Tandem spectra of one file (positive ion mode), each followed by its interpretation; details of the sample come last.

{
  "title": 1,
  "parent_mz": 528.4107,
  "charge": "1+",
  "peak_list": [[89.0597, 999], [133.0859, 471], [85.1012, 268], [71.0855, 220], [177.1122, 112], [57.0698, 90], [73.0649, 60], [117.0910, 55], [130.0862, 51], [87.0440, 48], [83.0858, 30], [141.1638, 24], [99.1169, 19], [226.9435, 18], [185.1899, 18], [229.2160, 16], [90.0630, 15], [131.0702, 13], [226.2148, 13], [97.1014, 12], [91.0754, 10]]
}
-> Likely CCCCCCCCCCOCCOCCOCCOCCOCCOCCOCCOCCO or a close isomer (C26H54O9, [M+NH4]+). Elutes at 352 s. Collision energy 30.
Possible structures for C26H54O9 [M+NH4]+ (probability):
- CCCCCCCCCCOCCOCCOCCOCCOCCOCCOCCOCCO: 71%
- not listed: 29%
Peaks:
- 57.0698 = C4H9+
- 71.0855 = C5H11+
- 73.0649 = C4H9O+
- 85.1012 = C6H13+
- 87.0440 = C4H7O2+
- 89.0597 = C4H9O2+
- 117.0910 = C6H13O2+
- 133.0859 = C6H13O3+
- 177.1122 = C8H17O4+

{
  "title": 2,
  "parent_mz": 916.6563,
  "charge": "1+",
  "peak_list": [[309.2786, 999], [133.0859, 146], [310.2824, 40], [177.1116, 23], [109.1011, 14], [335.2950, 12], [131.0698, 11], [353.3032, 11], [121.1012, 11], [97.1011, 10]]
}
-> [M+NH4]+ of C46H90O16; a weak lead is CCCCCCCCC=CCCCCCCCC(=O)OCCOCCOCCOCCOCCOCCOCCOCCOCCOCCOCCOCCOCCOCCO or something close to it. Elutes at 352 s. Collision energy 30.
Peaks:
- 133.0859 = C6H13O3+
- 309.2786 = C20H37O2+

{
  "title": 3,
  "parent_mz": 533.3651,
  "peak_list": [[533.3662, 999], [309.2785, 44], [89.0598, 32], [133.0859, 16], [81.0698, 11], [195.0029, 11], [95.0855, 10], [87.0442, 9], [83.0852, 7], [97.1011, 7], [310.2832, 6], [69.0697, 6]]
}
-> The ion is C26H54NaO9+. This ion alone may not settle the call. Elutes at 352 s. Collision energy 30.
Peaks:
- 69.0697 = C5H9+
- 81.0698 = C6H9+
- 83.0852 = C6H11+
- 87.0442 = C4H7O2+
- 89.0598 = C4H9O2+
- 95.0855 = C7H11+
- 97.1011 = C7H13+
- 133.0859 = C6H13O3+
- 533.3662 = C26H54NaO9+ precursor

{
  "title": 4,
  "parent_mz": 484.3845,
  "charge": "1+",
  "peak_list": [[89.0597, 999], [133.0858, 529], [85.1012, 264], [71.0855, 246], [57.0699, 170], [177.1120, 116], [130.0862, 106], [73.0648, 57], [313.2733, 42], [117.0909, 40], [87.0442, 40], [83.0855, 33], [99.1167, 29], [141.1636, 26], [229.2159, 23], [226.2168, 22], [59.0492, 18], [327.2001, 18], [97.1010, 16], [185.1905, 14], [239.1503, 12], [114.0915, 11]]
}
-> [M+NH4]+ of C24H50O8; a weak lead is CCCCCCCCCCOCCOCCOCCOCCOCCOCCOCCO or something close to it. Elutes at 353 s. Collision energy 30.
Possible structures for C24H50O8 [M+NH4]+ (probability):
- CCCCCCCCCCOCCOCCOCCOCCOCCOCCOCCO: 67%
- not listed: 33%
Peaks:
- 57.0699 = C4H9+
- 71.0855 = C5H11+
- 73.0648 = C4H9O+
- 85.1012 = C6H13+
- 89.0597 = C4H9O2+
- 117.0909 = C6H13O2+
- 133.0858 = C6H13O3+
- 177.1120 = C8H17O4+

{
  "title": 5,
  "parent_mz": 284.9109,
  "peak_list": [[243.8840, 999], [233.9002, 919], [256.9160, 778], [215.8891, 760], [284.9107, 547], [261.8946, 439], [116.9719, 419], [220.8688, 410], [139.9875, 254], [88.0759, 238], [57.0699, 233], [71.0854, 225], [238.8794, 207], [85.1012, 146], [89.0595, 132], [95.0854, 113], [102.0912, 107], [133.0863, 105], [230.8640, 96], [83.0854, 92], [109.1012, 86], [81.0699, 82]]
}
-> Likely inorganic or metal-containing ion. The spectrum may be mixed. Elutes at 353 s. Collision energy 30.

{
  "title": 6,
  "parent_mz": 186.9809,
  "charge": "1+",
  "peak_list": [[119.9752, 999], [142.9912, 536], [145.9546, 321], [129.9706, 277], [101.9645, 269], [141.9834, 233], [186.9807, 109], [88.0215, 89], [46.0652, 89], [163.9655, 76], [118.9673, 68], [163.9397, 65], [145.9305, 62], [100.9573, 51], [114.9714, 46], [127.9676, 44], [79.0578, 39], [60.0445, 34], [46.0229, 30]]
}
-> Likely inorganic or metal-containing ion. Elutes at 353 s. Collision energy 30.

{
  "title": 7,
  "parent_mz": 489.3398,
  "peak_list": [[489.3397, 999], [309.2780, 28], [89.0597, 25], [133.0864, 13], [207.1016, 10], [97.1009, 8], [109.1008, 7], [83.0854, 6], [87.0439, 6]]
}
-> The ion is C24H50NaO8+. This ion alone may not settle the call. Elutes at 353 s. Collision energy 30.
Peaks:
- 83.0854 = C6H11+
- 87.0439 = C4H7O2+
- 89.0597 = C4H9O2+
- 97.1009 = C7H13+
- 109.1008 = C8H13+
- 133.0864 = C6H13O3+
- 207.1016 = C12H15O3+
- 489.3397 = C24H50NaO8+ precursor

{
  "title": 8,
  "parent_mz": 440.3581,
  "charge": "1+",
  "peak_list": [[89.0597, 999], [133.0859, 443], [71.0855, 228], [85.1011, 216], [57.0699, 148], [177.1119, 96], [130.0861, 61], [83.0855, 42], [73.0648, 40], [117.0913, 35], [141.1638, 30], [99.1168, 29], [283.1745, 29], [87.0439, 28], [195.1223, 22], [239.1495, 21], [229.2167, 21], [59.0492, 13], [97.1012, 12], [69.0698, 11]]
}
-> [M+NH4]+ of C22H46O7; a weak lead is CCCCCCCCCCOCCOCCOCCOCCOCCOCCO or something close to it. Likely class: Organooxygen compounds. Elutes at 353 s. Collision energy 30.
Possible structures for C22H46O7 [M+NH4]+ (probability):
- CCCCCCCCCCOCCOCCOCCOCCOCCOCCO: 64%
- CC(C)CCCCCCCOCCOCCOCCOCCOCCOCCO: 6%
- not listed: 30%
Peaks:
- 57.0699 = C4H9+
- 71.0855 = C5H11+
- 83.0855 = C6H11+
- 85.1011 = C6H13+
- 89.0597 = C4H9O2+
- 133.0859 = C6H13O3+
- 177.1119 = C8H17O4+

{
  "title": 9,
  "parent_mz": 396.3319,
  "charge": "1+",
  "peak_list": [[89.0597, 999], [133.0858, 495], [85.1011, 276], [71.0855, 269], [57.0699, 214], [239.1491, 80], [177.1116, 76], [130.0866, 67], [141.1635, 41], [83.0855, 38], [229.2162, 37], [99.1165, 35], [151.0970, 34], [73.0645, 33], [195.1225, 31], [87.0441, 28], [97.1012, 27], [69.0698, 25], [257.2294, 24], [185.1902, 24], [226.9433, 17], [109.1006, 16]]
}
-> [M+NH4]+ of C20H42O6; a weak lead is 2-[2-[2-[2-(2-decoxyethoxy)ethoxy]ethoxy]ethoxy]ethanol, CCCCCCCCCCOCCOCCOCCOCCOCCO or something close to it. Elutes at 354 s. Collision energy 30.
Possible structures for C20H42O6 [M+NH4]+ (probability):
- 2-[2-[2-[2-(2-decoxyethoxy)ethoxy]ethoxy]ethoxy]ethanol, CCCCCCCCCCOCCOCCOCCOCCOCCO: 52%
- CCCCC(C)CCCCOCCOCCOCCOCCOCCO: 6%
- CCCCCCC(C)CCOCCOCCOCCOCCOCCO: 5%
- CC(C)CCCCCCCOCCOCCOCCOCCOCCO: 4%
- CCCCCC(C)CCCOCCOCCOCCOCCOCCO: 4%
- not listed: 29%
Peaks:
- 57.0699 = C4H9+
- 71.0855 = C5H11+
- 85.1011 = C6H13+
- 89.0597 = C4H9O2+
- 133.0858 = C6H13O3+
- 141.1635 = C10H21+
- 177.1116 = C8H17O4+
- 239.1491 = C10H23O6+

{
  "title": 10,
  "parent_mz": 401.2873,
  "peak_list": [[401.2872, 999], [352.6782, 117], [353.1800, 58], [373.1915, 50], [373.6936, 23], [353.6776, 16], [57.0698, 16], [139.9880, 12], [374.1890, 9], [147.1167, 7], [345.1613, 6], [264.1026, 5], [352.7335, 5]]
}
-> The ion is C20H42NaO6+. This ion alone may not settle the call. Elutes at 354 s. Collision energy 30.

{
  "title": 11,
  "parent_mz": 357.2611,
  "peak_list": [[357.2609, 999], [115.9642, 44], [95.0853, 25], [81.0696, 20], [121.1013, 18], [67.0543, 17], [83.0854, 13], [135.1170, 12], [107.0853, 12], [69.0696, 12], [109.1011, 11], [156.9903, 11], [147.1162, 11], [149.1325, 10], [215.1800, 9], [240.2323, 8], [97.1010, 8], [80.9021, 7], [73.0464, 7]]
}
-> The ion is C18H38NaO5+. Likely class: Organooxygen compounds. This ion alone may not settle the call. Elutes at 355 s. Collision energy 30.
Peaks:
- 67.0543 = C5H7+
- 69.0696 = C5H9+
- 81.0696 = C6H9+
- 83.0854 = C6H11+
- 95.0853 = C7H11+
- 97.1010 = C7H13+
- 107.0853 = C8H11+
- 109.1011 = C8H13+
- 121.1013 = C9H13+
- 135.1170 = C10H15+
- 147.1162 = C11H15+
- 149.1325 = C11H17+
- 215.1800 = C16H23+
- 357.2609 = C18H38NaO5+ precursor

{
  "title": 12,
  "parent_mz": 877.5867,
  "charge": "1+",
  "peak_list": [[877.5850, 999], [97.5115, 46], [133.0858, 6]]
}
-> The ion is C44H86NaO15+. This ion alone may not settle the call. Elutes at 355 s. Collision energy 30.

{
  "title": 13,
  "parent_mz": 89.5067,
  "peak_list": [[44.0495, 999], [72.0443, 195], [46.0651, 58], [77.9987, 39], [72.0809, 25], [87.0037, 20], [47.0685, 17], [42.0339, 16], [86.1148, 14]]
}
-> No confident formula. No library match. The spectrum may be mixed. Elutes at 357 s. Collision energy 30.

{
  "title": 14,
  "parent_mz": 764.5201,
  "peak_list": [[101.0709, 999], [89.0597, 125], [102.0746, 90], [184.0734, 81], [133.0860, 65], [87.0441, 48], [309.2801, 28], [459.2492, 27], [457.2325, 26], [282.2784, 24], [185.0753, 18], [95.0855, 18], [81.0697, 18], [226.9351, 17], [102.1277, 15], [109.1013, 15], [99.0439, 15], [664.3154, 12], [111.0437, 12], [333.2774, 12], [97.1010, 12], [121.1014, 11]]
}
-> Small ions: 133.0860 C6H13O3+, 101.0709 C4H9N2O+, 89.0597 C4H9O2+. No confident formula. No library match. Elutes at 358 s. Collision energy 30.

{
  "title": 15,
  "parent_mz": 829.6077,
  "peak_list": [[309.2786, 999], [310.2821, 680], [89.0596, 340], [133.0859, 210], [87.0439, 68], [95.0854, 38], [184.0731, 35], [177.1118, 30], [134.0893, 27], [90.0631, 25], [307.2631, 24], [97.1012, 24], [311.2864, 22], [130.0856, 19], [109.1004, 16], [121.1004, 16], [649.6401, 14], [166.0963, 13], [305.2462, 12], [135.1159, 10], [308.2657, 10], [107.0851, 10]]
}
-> [M+NH4]+ of C42H82O14; a weak lead is CCCCCCCCC=CCCCCCCCC(=O)OCCOCCOCCOCCOCCOCCOCCOCCOCCOCCOCCOCCO or something close to it. What was isolated is the M+1 isotope of that ion. Elutes at 358 s. Collision energy 30.

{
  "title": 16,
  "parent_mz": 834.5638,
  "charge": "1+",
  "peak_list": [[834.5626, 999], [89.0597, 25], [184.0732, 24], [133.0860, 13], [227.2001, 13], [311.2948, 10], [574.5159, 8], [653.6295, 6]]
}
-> Small ions: 133.0860 C6H13O3+, 89.0597 C4H9O2+. No confident formula. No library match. Elutes at 359 s. Collision energy 30.

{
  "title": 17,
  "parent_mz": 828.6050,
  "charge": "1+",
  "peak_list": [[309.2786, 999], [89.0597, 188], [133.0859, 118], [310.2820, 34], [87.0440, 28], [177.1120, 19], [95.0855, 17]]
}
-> [M+NH4]+ of C42H82O14; a weak lead is CCCCCCCCC=CCCCCCCCC(=O)OCCOCCOCCOCCOCCOCCOCCOCCOCCOCCOCCOCCO or something close to it. Elutes at 360 s. Collision energy 30.
Possible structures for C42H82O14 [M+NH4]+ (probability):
- CCCCCCCCC=CCCCCCCCC(=O)OCCOCCOCCOCCOCCOCCOCCOCCOCCOCCOCCOCCO: 68%
- not listed: 32%
Peaks:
- 89.0597 = C4H9O2+
- 133.0859 = C6H13O3+
- 309.2786 = C20H37O2+

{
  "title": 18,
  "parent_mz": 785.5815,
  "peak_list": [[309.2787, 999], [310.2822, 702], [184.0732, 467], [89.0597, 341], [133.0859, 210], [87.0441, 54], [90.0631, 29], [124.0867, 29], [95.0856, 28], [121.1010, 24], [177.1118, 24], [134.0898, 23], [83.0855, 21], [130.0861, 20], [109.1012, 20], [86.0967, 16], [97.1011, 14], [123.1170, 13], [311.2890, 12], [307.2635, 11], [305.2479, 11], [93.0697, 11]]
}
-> Small ions: 133.0859 C6H13O3+, 89.0597 C4H9O2+, 87.0441 C4H7O2+. No confident formula. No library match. Elutes at 361 s. Collision energy 30.

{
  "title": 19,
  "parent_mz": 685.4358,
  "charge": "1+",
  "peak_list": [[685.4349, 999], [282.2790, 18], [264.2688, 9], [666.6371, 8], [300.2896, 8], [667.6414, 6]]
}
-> The ion is C42H63NaO4P+. This ion alone may not settle the call. Elutes at 361 s. Collision energy 30.

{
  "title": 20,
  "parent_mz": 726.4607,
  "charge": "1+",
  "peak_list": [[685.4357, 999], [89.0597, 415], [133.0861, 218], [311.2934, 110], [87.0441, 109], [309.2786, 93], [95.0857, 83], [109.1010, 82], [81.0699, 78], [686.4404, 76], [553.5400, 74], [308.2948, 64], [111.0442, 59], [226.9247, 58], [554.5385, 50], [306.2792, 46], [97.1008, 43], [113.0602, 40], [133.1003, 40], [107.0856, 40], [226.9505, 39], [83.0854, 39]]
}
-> Small ions: 133.0861 C6H13O3+, 111.0442 C6H7O2+, 109.1010 C8H13+, 95.0857 C7H11+, 89.0597 C4H9O2+, 87.0441 C4H7O2+, 81.0699 C6H9+. No confident formula. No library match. Elutes at 362 s. Collision energy 30.

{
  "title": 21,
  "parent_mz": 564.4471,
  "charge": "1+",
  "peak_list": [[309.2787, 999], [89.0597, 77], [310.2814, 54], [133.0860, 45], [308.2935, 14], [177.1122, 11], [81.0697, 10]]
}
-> Likely CCCCCCCCC=CCCCCCCCC(=O)OCCOCCOCCOCCOCCOCCO or a close isomer (C30H58O8, [M+NH4]+). Elutes at 363 s. Collision energy 30.
Possible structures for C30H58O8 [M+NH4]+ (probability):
- CCCCCCCCC=CCCCCCCCC(=O)OCCOCCOCCOCCOCCOCCO: 72%
- not listed: 28%
Peaks:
- 309.2787 = C20H37O2+

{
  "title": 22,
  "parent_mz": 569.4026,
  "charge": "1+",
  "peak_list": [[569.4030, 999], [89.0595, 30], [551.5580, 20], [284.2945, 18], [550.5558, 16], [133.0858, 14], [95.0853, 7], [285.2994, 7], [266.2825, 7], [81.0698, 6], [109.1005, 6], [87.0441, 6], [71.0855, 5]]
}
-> [M+Na]+ of C30H58O8; a weak lead is CCCCCCCCC=CCCCCCCCC(=O)OCCOCCOCCOCCOCCOCCO or something close to it. This ion alone may not settle the call. Elutes at 363 s. Collision energy 30.
Peaks:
- 71.0855 = C5H11+
- 81.0698 = C6H9+
- 87.0441 = C4H7O2+
- 95.0853 = C7H11+
- 109.1005 = C8H13+
- 569.4030 = C30H58NaO8+ precursor

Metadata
Species: Lacticaseibacillus casei
Instrument: Thermo Orbitrap Exploris 120
Genotype: evolved strain
Dose: 1.5 mM
Treatment: hydrogen peroxide oxidative stress
Time: 2 hours
Method: positive ion mode, reversed phase
Material: bacterial cells
Medium: MRS
Dataset: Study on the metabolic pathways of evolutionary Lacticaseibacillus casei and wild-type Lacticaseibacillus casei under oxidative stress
